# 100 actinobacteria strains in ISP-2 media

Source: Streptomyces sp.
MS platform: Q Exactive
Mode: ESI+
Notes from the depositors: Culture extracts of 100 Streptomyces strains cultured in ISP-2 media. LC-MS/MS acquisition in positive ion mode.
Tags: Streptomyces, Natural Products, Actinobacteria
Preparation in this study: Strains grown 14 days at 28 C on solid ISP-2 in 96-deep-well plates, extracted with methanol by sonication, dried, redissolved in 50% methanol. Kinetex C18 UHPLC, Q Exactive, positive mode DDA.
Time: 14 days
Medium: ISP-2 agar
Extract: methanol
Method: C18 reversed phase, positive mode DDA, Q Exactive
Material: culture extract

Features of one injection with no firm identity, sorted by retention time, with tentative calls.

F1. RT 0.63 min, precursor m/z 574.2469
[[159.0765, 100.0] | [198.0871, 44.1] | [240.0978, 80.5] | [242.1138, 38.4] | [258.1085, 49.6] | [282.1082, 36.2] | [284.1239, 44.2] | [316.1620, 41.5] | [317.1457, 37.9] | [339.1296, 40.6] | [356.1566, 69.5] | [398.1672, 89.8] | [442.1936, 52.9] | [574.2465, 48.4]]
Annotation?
Small ions: 159.0765 C6H11N2O3+. Tentative formulas, best first: C22H36N7O11+ (100% of fragment height).

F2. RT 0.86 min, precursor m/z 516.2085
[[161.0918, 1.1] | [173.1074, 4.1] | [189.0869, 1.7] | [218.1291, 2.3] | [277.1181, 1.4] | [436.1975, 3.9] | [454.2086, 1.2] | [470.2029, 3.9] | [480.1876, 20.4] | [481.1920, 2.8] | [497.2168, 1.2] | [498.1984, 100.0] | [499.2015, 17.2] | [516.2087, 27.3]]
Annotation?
Precursor loses H2O to 498.1984, 2 H2O to 480.1876.

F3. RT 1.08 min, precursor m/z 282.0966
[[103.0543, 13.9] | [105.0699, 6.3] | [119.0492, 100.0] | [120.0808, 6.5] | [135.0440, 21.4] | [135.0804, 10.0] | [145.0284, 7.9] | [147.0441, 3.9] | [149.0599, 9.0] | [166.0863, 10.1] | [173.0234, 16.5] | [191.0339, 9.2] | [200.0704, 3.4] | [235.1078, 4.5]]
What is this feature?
Tentative formulas, best first: C13H16NO6+ (87% of fragment height). If right, neutral C13H15NO6, [M+H]+. Assuming C13H16NO6+: fragment formulas: 191.0339 C10H7O4+, 166.0863 C9H12NO2+, 149.0599 C9H9O2+, 145.0284 C9H5O2+, 135.0804 C9H11O+, 135.0440 C8H7O2+, 120.0808 C8H10N+, 119.0492 C8H7O+, 105.0699 C8H9+, 103.0543 C8H7+.

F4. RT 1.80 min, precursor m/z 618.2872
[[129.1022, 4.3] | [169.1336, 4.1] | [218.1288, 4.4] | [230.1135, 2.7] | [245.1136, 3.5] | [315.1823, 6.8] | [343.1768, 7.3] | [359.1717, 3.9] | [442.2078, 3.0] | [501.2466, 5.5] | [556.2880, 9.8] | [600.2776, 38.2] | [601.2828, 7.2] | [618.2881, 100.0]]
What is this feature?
Precursor loses H2O to 600.2776. Tentative formulas, best first: C27H44N3O13+ (97% of fragment height).

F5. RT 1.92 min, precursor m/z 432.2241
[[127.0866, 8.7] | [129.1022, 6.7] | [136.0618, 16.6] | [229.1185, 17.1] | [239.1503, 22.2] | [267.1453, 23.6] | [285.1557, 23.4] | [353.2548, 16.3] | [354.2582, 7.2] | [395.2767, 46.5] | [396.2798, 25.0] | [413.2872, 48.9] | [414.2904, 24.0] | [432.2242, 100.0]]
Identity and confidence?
Tentative composition C21H30N5O5+. This scan alone may not settle the call.

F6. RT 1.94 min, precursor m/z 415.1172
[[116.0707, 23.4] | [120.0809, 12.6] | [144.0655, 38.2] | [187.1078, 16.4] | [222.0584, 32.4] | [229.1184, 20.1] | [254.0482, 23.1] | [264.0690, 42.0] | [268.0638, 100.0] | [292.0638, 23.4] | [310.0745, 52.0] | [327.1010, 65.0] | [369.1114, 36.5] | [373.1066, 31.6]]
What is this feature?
Precursor loses C2H2O to 373.1066, CH2O2 to 369.1114. Tentative formulas, best first: C17H23N2O8S+ (100% of fragment height). If right, neutral C17H22N2O8S, [M+H]+. Assuming C17H23N2O8S+: assigned ions: 373.1066 C15H21N2O7S+, 369.1114 C16H21N2O6S+, 327.1010 C14H19N2O5S+, 310.0745 C14H16NO5S+, 292.0638 C14H14NO4S+, 268.0638 C12H14NO4S+, 264.0690 C13H14NO3S+, 254.0482 C11H12NO4S+, 229.1184 C10H17N2O4+, 222.0584 C11H12NO2S+, 187.1078 C8H15N2O3+, 144.0655 C6H10NO3+, 120.0809 C8H10N+, 116.0707 C5H10NO2+.

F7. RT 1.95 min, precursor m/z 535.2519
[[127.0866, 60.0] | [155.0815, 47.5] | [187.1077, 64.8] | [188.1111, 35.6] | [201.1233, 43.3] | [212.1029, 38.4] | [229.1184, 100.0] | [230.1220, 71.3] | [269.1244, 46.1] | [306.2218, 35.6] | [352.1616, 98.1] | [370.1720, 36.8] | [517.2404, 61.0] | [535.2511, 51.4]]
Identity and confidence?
Precursor loses H2O to 517.2404.

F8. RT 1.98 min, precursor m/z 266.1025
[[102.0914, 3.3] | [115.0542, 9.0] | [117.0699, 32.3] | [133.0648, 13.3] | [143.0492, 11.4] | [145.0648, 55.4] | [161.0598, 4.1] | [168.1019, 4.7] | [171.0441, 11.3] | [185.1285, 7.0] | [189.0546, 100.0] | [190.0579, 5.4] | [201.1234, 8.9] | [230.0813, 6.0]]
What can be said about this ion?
Ion C13H16NO5+, likely [M+NH4]+ of C13H12O5; structure open. (p = 0.85).
Assigned peaks: 230.0813 C13H12NO3+ (loss of 2 H2O); 189.0546 C11H9O3+ (loss of C2H7NO2); 171.0441 C11H7O2+ (loss of C2H9NO3); 168.1019 C9H14NO2+ (loss of C4H2O3); 161.0598 C10H9O2+ (loss of C3H7NO3); 145.0648 C10H9O+ (loss of C3H7NO4); 143.0492 C10H7O+ (loss of C3H9NO4); 133.0648 C9H9O+ (loss of C4H7NO4); 117.0699 C9H9+ (loss of C4H7NO5); 115.0542 C9H7+ (loss of C4H9NO5)
Possible structures for C13H12O5 [M+NH4]+ (probability): [(2-hydroxy-5-oxo-2H-furan-3-yl)-phenylmethyl] acetate, CC(=O)OC(C1=CC(=O)OC1O)c1ccccc1, p=0.27; CC(=O)OCC12OC1C(c1ccccc1)OC2=O, p=0.04; not listed, p=0.69

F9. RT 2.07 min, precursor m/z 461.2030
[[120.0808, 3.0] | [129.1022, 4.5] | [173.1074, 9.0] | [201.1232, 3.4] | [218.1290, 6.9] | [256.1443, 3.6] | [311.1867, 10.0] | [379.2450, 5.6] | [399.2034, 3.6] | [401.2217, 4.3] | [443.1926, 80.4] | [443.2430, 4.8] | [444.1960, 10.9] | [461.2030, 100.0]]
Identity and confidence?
Precursor loses H2O to 443.1926. Tentative formulas, best first: C22H29N4O7+ (76% of fragment height); C20H34N2O8P+ (77% of fragment height); C25H30N2NaO5+ (77% of fragment height). If right, neutral C22H28N4O7, [M+H]+. Assuming C22H29N4O7+: main product ions: 443.1926 C22H27N4O6+, 399.2034 C21H27N4O4+, 256.1443 C15H18N3O+, 218.1290 C12H16N3O+, 201.1232 C9H17N2O3+, 173.1074 C11H13N2+, 129.1022 C6H13N2O+.

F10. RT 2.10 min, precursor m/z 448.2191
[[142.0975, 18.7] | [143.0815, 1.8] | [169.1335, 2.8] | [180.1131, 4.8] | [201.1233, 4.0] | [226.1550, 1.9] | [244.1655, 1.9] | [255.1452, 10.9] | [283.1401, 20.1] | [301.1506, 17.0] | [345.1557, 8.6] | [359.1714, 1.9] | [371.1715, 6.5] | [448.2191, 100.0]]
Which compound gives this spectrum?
Tentative composition C21H30N5O6+. (p = 0.84).
Assigned peaks: 448.2191 precursor; 371.1715 C19H23N4O4+ (loss of C2H7NO2); 359.1714 C18H23N4O4+ (loss of C3H7NO2); 345.1557 C17H21N4O4+ (loss of C4H9NO2); 301.1506 C12H21N4O5+ (loss of C9H9NO); 283.1401 C12H19N4O4+ (loss of C9H11NO2); 255.1452 C11H19N4O3+ (loss of C10H11NO3); 244.1655 C11H22N3O3+; 226.1550 C11H20N3O2+; 201.1233 C9H17N2O3+; 180.1131 C9H14N3O+; 169.1335 C9H17N2O+; 143.0815 C6H11N2O2+; 142.0975 C6H12N3O+

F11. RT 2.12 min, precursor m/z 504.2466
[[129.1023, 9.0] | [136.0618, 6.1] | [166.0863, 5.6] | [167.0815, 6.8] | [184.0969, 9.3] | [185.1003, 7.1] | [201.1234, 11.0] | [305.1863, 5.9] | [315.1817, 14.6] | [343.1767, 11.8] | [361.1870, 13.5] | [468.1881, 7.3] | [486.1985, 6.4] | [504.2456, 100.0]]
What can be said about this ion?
Small ions: 129.1023 C6H13N2O+.

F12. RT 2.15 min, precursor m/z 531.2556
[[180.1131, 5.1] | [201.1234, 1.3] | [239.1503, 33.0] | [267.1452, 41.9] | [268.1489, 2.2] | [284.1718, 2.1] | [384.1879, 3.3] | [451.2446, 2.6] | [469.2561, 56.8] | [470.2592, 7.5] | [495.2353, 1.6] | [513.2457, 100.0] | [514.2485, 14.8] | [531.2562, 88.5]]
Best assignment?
Tentative composition C27H40NaO9+. (p = 0.60).
Assigned peaks: 531.2562 precursor; 513.2457 C27H38NaO8+ (loss of H2O); 469.2561 C26H38NaO6+ (loss of CH2O3); 267.1452 C11H23O7+; 239.1503 C10H23O6+

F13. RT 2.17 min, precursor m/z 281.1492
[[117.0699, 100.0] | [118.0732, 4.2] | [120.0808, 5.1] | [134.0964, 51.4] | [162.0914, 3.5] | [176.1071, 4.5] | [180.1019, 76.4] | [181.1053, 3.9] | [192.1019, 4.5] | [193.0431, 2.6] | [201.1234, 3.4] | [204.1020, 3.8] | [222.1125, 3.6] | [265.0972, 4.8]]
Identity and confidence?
Tentative composition C14H21N2O4+. (p = 0.64).
Assigned peaks: 192.1019 C11H14NO2+ (loss of C3H7NO2); 180.1019 C10H14NO2+ (loss of C4H7NO2); 176.1071 C11H14NO+ (loss of C3H7NO3); 134.0964 C9H12N+ (loss of C5H9NO4); 120.0808 C8H10N+ (loss of C6H11NO4); 117.0699 C9H9+ (loss of C5H12N2O4)

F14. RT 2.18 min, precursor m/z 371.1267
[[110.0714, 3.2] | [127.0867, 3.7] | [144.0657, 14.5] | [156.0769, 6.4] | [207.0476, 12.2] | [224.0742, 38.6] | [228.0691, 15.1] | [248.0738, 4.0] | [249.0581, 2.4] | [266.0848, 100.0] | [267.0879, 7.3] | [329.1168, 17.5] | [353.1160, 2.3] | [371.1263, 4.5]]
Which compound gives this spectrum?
Tentative composition C16H23N2O6S+. (p = 0.75).
Assigned peaks: 371.1263 precursor; 329.1168 C14H21N2O5S+ (loss of C2H2O); 266.0848 C13H16NO3S+ (loss of C3H7NO3); 248.0738 C13H14NO2S+ (loss of C3H9NO4); 228.0691 C10H14NO3S+ (loss of C6H9NO3); 224.0742 C11H14NO2S+ (loss of C5H9NO4); 207.0476 C11H11O2S+ (loss of C5H12N2O4); 144.0657 C6H10NO3+

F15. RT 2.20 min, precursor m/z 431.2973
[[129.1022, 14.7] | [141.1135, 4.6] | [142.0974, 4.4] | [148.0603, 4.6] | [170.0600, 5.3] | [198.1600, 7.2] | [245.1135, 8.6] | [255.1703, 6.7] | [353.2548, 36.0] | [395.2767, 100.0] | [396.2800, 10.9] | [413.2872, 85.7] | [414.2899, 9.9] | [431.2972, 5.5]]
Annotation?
Tentative composition C19H39N6O5+. This ion alone may not settle the call. (p = 0.90).
Assigned peaks: 431.2972 precursor; 413.2872 C19H37N6O4+ (loss of H2O); 395.2767 C19H35N6O3+ (loss of 2 H2O); 353.2548 C18H33N4O3+ (loss of CH6N2O2); 255.1703 C13H23N2O3+ (loss of C6H16N4O2); 245.1135 C10H17N2O5+ (loss of C9H22N4); 198.1600 C10H20N3O+; 170.0600 C11H8NO+; 148.0603 C5H10NO4+; 142.0974 C6H12N3O+; 141.1135 C6H13N4+; 129.1022 C6H13N2O+

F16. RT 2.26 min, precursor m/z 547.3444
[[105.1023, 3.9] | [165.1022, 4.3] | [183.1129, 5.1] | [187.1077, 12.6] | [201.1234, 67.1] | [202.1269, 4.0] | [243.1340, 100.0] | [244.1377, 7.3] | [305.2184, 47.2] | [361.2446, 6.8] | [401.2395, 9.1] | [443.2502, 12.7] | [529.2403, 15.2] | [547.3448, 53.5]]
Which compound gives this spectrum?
Tentatively CC(=O)N(O)CCCCCNC(=O)CCC(=O)N(O)CCCCCNC(=O)CCC(=O)N(O)CCCCN (C24H46N6O8, [M+H]+). (p = 0.52).
Assigned peaks: 547.3448 precursor; 443.2502 C20H35N4O7+ (loss of C4H12N2O); 401.2395 C18H33N4O6+ (loss of C6H14N2O2); 361.2446 C16H33N4O5+ (loss of C8H14N2O3); 305.2184 C13H29N4O4+; 201.1234 C9H17N2O3+; 187.1077 C8H15N2O3+; 183.1129 C9H15N2O2+; 165.1022 C9H13N2O+
Possible structures for C24H46N6O8 [M+H]+ (probability): CC(=O)N(O)CCCCCNC(=O)CCC(=O)N(O)CCCCCNC(=O)CCC(=O)N(O)CCCCN, p=0.52; not listed, p=0.48

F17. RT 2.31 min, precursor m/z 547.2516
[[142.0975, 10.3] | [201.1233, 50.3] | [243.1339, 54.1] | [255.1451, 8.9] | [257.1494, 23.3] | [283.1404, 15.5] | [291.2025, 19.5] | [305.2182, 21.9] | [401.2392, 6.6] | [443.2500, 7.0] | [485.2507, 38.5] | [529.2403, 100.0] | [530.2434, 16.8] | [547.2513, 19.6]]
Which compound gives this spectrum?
Precursor loses H2O to 529.2403. Tentative formulas, best first: C28H34F3N4O4+ (95% of fragment height).

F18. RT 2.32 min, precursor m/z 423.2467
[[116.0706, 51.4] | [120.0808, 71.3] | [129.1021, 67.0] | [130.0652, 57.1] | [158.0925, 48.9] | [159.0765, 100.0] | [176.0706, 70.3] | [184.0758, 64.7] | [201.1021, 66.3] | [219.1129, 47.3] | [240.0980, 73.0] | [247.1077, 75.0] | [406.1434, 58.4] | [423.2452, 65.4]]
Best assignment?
Small ions: 159.0765 C6H11N2O3+, 130.0652 C9H8N+, 120.0808 C8H10N+, 116.0706 C5H10NO2+. Often a marker: 130.0652 (indole methylene), 120.0808 (phenylalanine immonium); isomers are possible. Tentative formulas, best first: C18H31N8O4+ (91% of fragment height).

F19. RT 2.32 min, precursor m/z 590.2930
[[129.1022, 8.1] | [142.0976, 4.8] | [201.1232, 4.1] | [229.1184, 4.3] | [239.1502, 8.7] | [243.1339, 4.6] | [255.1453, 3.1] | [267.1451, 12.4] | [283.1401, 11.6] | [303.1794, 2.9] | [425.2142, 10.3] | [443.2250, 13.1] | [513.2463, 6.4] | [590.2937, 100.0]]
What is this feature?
No annotation.

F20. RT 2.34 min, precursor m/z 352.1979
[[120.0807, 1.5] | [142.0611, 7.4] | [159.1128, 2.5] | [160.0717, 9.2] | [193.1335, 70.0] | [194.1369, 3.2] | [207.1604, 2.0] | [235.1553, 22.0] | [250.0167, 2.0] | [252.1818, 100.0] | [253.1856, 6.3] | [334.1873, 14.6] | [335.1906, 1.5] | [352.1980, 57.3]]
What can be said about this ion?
Tentative composition C16H26N5O4+. (p = 0.51).
Assigned peaks: 352.1980 precursor; 334.1873 C16H24N5O3+ (loss of H2O); 252.1818 C12H22N5O+ (loss of C4H4O3); 235.1553 C12H19N4O+ (loss of C4H7NO3); 193.1335 C11H17N2O+ (loss of C5H9N3O3); 160.0717 C5H10N3O3+ (loss of C11H16N2O); 142.0611 C5H8N3O2+

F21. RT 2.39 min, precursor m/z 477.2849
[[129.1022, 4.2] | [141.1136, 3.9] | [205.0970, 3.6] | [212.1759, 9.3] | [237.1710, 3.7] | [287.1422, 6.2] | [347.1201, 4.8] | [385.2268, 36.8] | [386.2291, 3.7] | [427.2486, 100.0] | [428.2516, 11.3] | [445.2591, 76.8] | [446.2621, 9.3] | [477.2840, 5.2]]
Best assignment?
Tentative composition C23H37N6O5+. Possibly formed in the source.

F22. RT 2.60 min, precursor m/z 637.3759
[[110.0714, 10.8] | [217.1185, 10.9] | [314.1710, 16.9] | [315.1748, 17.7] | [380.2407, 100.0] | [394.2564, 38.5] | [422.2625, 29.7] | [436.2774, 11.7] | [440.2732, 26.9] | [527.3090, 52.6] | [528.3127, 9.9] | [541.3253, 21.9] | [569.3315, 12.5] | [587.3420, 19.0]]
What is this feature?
Tentative composition C27H53N6O11+. This ion alone may not settle the call. (p = 0.58).
Assigned peaks: 587.3420 C26H47N6O9+ (loss of CH6O2); 569.3315 C26H45N6O8+ (loss of CH8O3); 541.3253 C26H45N4O8+ (loss of CH8N2O3); 527.3090 C25H43N4O8+ (loss of C2H10N2O3); 436.2774 C18H38N5O7+; 314.1710 C14H24N3O5+; 110.0714 C5H8N3+

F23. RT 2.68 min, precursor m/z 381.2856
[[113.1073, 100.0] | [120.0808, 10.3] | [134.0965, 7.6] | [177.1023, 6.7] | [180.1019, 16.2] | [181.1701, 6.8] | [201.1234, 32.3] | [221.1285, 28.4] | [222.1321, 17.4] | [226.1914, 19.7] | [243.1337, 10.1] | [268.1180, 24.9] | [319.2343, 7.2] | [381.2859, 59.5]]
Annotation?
Ion C20H37N4O3+, likely [M+H]+ of C20H36N4O3; structure open. (p = 0.81).
Assigned peaks: 381.2859 precursor; 226.1914 C12H24N3O+ (loss of C8H13NO2); 221.1285 C12H17N2O2+ (loss of C8H20N2O); 201.1234 C9H17N2O3+ (loss of C11H20N2); 181.1701 C11H21N2+; 180.1019 C10H14NO2+; 177.1023 C10H13N2O+; 134.0965 C9H12N+; 120.0808 C8H10N+; 113.1073 C6H13N2+

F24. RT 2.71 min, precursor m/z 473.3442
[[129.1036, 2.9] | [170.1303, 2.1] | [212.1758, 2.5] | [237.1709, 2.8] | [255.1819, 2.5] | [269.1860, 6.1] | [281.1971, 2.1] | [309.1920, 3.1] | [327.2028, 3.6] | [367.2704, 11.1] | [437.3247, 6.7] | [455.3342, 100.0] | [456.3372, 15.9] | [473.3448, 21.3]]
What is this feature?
Precursor loses H2O to 455.3342.

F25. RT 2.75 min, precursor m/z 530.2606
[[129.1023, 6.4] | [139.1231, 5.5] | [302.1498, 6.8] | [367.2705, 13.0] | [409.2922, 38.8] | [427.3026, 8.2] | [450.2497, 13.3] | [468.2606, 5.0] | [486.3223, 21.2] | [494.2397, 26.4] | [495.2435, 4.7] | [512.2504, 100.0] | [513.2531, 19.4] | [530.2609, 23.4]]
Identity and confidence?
Tentative composition C26H36N5O7+. This ion alone may not settle the call. (p = 0.59).
Assigned peaks: 530.2609 precursor; 512.2504 C26H34N5O6+ (loss of H2O); 494.2397 C26H32N5O5+ (loss of 2 H2O); 468.2606 C25H34N5O4+ (loss of CH2O3); 302.1498 C16H20N3O3+; 139.1231 C8H15N2+; 129.1023 C6H13N2O+

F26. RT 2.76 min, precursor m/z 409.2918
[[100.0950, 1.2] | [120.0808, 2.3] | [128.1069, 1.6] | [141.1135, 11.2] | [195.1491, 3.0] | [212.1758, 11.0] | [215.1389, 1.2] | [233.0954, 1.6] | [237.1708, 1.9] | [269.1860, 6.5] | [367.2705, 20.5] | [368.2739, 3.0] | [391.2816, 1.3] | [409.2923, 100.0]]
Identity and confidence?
The ion is C20H37N6O3+. (p = 0.96).
Assigned peaks: 409.2923 precursor; 391.2816 C20H35N6O2+ (loss of H2O); 367.2705 C19H35N4O3+ (loss of CH2N2); 269.1860 C14H25N2O3+ (loss of C6H12N4); 237.1708 C12H21N4O+ (loss of C8H16N2O2); 215.1389 C10H19N2O3+ (loss of C10H18N4); 212.1758 C11H22N3O+ (loss of C9H15N3O2); 195.1491 C11H19N2O+; 141.1135 C6H13N4+; 128.1069 C7H14NO+; 120.0808 C8H10N+
Possible structures for C20H38N6O4 [M+H-H2O]+ (probability): leupeptin, CC(=O)NC(CC(C)C)C(=O)NC(CC(C)C)C(=O)NC(C=O)CCCNC(=N)N, p=0.29; not listed, p=0.71

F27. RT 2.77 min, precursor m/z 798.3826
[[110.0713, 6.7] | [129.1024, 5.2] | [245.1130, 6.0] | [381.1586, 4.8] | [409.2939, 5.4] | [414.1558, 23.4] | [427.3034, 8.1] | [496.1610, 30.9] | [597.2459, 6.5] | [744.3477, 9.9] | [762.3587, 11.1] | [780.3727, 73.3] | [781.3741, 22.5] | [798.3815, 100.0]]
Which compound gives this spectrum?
Precursor loses H2O to 780.3727, 2 H2O to 762.3587. Small ions: 129.1024 C6H13N2O+.

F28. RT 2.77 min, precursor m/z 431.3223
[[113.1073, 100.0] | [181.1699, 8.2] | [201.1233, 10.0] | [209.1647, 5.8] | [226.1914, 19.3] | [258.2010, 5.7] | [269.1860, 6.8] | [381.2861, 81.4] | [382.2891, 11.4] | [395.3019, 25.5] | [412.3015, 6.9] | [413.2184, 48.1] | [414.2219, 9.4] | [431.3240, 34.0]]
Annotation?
Precursor loses 2 H2O to 395.3019. Small ions: 113.1073 C6H13N2+.

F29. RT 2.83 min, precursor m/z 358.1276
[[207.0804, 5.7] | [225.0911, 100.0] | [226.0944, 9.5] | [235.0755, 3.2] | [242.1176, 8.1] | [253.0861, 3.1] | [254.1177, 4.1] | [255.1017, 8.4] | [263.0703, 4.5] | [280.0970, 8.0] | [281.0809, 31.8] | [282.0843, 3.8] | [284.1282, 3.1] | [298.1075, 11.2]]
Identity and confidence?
Reads as metal adduct ion. (p = 0.59)
